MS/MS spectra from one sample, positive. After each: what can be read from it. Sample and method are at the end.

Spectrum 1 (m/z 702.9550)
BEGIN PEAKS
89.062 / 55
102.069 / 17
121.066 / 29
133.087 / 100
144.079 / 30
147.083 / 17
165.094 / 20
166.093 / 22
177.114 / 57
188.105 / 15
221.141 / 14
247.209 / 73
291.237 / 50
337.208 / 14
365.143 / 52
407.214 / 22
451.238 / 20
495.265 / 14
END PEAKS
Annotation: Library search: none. Formula: undetermined. By mass alone: 89.062 C4H9O2+. Often a marker: 89.062 (polyethylene glycol unit); isomers are possible. It comes off at 7.0 min.

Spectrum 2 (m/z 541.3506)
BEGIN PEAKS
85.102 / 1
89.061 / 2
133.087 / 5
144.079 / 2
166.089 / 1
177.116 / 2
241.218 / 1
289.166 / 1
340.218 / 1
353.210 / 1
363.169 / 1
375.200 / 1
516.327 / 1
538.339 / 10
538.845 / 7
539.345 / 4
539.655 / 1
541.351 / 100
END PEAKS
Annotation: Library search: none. Formula: undetermined. By mass alone: 89.061 C4H9O2+, 85.102 C6H13+. Often a marker: 89.061 (polyethylene glycol unit); isomers are possible. It comes off at 7.2 min.

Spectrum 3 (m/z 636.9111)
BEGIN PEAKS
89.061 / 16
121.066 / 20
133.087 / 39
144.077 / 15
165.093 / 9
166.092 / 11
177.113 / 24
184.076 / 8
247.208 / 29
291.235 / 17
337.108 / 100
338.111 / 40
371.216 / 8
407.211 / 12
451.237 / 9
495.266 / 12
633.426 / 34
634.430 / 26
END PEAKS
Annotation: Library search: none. Formula: undetermined. By mass alone: 89.061 C4H9O2+. Often a marker: 89.061 (polyethylene glycol unit); isomers are possible. It comes off at 7.1 min.

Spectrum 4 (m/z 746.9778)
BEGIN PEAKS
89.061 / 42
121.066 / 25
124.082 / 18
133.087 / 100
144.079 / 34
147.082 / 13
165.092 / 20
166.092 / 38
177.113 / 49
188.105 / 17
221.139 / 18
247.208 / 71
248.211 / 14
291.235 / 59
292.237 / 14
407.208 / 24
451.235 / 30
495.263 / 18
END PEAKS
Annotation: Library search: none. Formula: undetermined. By mass alone: 89.061 C4H9O2+. Often a marker: 89.061 (polyethylene glycol unit); isomers are possible. It comes off at 6.9 min.

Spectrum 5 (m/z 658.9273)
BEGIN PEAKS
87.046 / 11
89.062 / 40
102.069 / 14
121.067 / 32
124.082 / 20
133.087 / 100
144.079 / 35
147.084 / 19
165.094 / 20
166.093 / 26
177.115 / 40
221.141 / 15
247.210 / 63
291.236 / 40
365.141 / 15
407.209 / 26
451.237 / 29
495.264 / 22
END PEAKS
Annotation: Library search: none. Formula: undetermined. By mass alone: 87.046 C4H7O2+. It comes off at 7.0 min.

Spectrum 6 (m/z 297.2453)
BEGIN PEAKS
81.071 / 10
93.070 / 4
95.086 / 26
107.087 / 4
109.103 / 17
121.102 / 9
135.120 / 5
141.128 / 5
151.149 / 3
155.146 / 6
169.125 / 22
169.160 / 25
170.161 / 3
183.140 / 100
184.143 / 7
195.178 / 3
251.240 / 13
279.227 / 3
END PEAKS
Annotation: Best ion formula, uncertain: C18H33O3+. Estimated probability 0.90. It comes off at 7.1 min.
Fragment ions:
m/z 251.240 C17H31O+ loss of CH2O2
m/z 183.140 C11H19O2+
m/z 169.160 C11H21O+
m/z 169.125 C10H17O2+
m/z 141.128 C9H17O+
m/z 121.102 C9H13+
m/z 109.103 C8H13+
m/z 107.087 C8H11+
m/z 95.086 C7H11+
m/z 81.071 C6H9+

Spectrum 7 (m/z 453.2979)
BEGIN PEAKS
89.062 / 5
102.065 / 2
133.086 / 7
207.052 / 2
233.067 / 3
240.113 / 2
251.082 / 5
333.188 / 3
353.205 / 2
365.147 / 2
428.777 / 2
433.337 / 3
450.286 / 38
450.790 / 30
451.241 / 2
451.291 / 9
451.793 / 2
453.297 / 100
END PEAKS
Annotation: Best ion formula, uncertain: C27H42NaO4+. Another ion of the same compound would help confirm this. It comes off at 7.2 min.

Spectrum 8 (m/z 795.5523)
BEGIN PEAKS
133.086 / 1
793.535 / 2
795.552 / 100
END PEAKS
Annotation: Best ion formula, uncertain: C39H80NaO14+. Another ion of the same compound would help confirm this. It comes off at 7.2 min.

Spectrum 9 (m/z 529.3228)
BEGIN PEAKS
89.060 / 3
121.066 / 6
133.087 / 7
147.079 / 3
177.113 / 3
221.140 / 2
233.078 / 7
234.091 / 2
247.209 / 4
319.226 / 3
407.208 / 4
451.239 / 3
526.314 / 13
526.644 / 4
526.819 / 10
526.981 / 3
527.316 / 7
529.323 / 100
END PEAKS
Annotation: Best ion formula, uncertain: C26H51NaO7P+. Another ion of the same compound would help confirm this. It comes off at 7.1 min.

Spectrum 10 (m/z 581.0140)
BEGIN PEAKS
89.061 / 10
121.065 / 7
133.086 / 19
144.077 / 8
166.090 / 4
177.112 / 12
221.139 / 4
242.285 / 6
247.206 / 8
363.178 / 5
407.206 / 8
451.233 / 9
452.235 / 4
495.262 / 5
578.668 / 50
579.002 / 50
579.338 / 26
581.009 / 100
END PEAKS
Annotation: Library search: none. Formula: undetermined. By mass alone: 89.061 C4H9O2+. Often a marker: 89.061 (polyethylene glycol unit); isomers are possible. It comes off at 6.9 min.

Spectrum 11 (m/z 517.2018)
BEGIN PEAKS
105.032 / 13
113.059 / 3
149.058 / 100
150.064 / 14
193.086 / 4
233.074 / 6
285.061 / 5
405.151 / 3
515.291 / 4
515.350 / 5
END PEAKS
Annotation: Best ion formula, uncertain: C27H33O10+. Another ion of the same compound would help confirm this. Some main peaks are unassigned, so the spectrum may be mixed. It comes off at 6.5 min.

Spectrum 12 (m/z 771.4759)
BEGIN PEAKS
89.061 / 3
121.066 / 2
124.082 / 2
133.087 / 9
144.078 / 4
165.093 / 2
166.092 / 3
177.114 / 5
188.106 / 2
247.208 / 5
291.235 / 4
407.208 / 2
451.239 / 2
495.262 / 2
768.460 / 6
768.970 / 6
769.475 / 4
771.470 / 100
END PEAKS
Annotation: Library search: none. Formula: undetermined. By mass alone: 89.061 C4H9O2+. Often a marker: 89.061 (polyethylene glycol unit); isomers are possible. It comes off at 6.9 min.

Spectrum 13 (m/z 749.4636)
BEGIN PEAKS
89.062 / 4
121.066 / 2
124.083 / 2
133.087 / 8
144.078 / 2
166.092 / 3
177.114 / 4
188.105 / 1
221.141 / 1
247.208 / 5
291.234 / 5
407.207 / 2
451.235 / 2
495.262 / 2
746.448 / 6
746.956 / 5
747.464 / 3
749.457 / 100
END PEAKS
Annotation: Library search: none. Formula: undetermined. By mass alone: 89.062 C4H9O2+. Often a marker: 89.062 (polyethylene glycol unit); isomers are possible. It comes off at 6.9 min.

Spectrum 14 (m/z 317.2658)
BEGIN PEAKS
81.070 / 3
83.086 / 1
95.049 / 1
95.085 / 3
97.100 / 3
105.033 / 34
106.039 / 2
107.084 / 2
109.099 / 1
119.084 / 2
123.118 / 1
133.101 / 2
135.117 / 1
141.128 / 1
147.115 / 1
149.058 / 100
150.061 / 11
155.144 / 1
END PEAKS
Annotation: Composition C18H37O4+; not identified further. This scan alone may not settle the call. Some main peaks are unassigned, so the spectrum may be mixed. It comes off at 6.2 min.

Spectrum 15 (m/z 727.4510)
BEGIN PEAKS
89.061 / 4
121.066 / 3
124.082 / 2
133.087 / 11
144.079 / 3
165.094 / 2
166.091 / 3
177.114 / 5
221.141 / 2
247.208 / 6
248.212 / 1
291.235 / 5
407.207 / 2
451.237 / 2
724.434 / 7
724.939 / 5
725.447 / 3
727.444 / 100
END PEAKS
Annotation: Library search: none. Formula: undetermined. By mass alone: 89.061 C4H9O2+. Often a marker: 89.061 (polyethylene glycol unit); isomers are possible. It comes off at 6.9 min.

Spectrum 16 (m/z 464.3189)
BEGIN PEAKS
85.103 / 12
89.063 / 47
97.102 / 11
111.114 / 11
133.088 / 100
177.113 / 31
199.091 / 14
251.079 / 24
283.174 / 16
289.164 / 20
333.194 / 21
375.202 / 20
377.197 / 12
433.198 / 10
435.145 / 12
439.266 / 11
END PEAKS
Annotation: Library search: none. Formula: undetermined. By mass alone: 97.102 C7H13+, 85.103 C6H13+. It comes off at 7.3 min.

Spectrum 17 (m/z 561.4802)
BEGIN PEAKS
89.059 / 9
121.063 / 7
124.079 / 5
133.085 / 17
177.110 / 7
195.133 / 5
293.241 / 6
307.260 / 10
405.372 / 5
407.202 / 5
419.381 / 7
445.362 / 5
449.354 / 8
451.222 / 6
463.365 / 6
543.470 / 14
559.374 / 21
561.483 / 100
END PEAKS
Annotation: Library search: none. Formula: undetermined. Precursor loses H2O to 543.470. By mass alone: 89.059 C4H9O2+. Often a marker: 89.059 (polyethylene glycol unit); isomers are possible. It comes off at 6.8 min.

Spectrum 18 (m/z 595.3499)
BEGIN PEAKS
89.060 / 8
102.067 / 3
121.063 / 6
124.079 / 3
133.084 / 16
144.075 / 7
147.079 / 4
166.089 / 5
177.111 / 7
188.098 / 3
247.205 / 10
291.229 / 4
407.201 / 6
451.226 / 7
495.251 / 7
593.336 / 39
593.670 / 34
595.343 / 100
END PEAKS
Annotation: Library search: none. Formula: undetermined. By mass alone: 144.075 C5H10N3O2+, 89.060 C4H9O2+. Often a marker: 89.060 (polyethylene glycol unit); isomers are possible. It comes off at 6.9 min.

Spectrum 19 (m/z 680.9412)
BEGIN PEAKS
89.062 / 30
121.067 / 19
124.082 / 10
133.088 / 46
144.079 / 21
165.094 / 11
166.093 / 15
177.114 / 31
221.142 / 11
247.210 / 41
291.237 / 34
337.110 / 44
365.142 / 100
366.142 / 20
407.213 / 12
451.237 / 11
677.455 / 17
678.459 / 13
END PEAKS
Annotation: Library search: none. Formula: undetermined. By mass alone: 89.062 C4H9O2+. Often a marker: 89.062 (polyethylene glycol unit); isomers are possible. It comes off at 7.0 min.

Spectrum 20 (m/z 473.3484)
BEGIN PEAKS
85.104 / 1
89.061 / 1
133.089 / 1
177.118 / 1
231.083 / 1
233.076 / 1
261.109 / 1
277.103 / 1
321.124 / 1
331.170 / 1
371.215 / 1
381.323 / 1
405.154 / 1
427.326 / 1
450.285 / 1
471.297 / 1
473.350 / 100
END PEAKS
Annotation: Best ion formula, uncertain: C26H49O7+. This scan alone may not settle the call. It comes off at 7.1 min.

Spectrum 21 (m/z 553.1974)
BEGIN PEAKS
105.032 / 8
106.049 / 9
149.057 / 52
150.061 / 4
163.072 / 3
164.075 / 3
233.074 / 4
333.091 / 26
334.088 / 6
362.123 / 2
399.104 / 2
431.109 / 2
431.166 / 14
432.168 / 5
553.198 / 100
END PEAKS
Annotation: Best ion formula, uncertain: C30H31O10+. What was isolated is the M+2 isotope of that ion. It comes off at 6.8 min.

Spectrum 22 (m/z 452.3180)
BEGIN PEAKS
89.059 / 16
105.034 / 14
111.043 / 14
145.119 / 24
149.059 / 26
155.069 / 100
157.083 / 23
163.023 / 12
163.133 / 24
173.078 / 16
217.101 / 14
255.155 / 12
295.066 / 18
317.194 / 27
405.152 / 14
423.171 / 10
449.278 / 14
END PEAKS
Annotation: Tentatively Bis[2-(2-butoxyethoxy)ethyl] hexandioate, CCCCOCCOCCOC(=O)CCCCC(=O)OCCOCCOCCCC (C22H42O8, [M+NH4]+). This scan alone may not settle the call. Estimated probability 0.51. It comes off at 6.7 min.
Chance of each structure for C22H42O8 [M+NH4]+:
Bis[2-(2-butoxyethoxy)ethyl] hexandioate, CCCCOCCOCCOC(=O)CCCCC(=O)OCCOCCOCCCC (0.51)
bis[2-(2-butoxyethoxy)ethyl] 2-propylpropanedioate, CCCCOCCOCCOC(=O)C(CCC)C(=O)OCCOCCOCCCC (0.04)
bis[2-(2-butoxyethoxy)ethyl] 3-methylpentanedioate, CCCCOCCOCCOC(=O)CC(C)CC(=O)OCCOCCOCCCC (0.03)
something else (0.42)
Fragment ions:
m/z 163.133 C8H19O3+
m/z 163.023 C5H7O6+
m/z 155.069 C8H11O3+
m/z 149.059 C9H9O2+
m/z 111.043 C6H7O2+
m/z 105.034 C7H5O+
m/z 89.059 C4H9O2+

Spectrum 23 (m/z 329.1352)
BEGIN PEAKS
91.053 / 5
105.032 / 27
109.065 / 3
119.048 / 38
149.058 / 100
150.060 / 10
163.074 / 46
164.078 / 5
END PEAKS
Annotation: Ion C19H21O5+, likely [M+H]+ of C19H20O5; structure open. This scan alone may not settle the call. Estimated probability 0.75. It comes off at 6.4 min.
Chance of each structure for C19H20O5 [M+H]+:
2-(2-benzoyloxyethoxy)ethyl 4-methylbenzoate, Cc1ccc(C(=O)OCCOCCOC(=O)c2ccccc2)cc1 (0.43)
something else (0.57)
Fragment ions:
m/z 163.074 C10H11O2+
m/z 149.058 C9H9O2+
m/z 119.048 C8H7O+
m/z 105.032 C7H5O+
m/z 91.053 C7H7+

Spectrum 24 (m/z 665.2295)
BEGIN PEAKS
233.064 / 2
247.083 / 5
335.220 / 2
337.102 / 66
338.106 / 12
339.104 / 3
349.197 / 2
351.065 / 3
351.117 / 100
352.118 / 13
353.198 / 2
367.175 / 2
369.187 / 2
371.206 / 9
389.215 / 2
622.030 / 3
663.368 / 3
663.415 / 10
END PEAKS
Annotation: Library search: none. Formula candidates: C28H41O18+ (82% of fragment height). Top candidate: [M+H]+ of C28H40O18. Under C28H41O18+: main product ions: 371.206 C19H31O7+, 247.083 C10H15O7+. It comes off at 6.4 min.

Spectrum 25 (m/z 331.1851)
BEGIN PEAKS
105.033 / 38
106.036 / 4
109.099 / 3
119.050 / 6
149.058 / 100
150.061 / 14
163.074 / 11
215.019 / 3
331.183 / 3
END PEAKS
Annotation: Tentatively 2-(2-heptoxyethoxy)ethyl benzoate, CCCCCCCOCCOCCOC(=O)c1ccccc1 (C18H28O4, [M+Na]+). Estimated probability 0.58. It comes off at 6.4 min.
Chance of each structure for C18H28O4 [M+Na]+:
2-(2-heptoxyethoxy)ethyl benzoate, CCCCCCCOCCOCCOC(=O)c1ccccc1 (0.58)
something else (0.42)
Fragment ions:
m/z 149.058 C7H10NaO2+
m/z 119.050 C8H7O+

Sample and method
Organism: Homo sapiens
MS platform: maXis
Study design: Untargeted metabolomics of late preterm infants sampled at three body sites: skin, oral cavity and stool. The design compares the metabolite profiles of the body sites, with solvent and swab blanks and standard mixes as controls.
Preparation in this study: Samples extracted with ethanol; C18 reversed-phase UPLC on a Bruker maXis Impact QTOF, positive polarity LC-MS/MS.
Clinical group: healthy late preterm infant
Material: skin swab
Method: C18 RP-UPLC maXis Impact positive mode
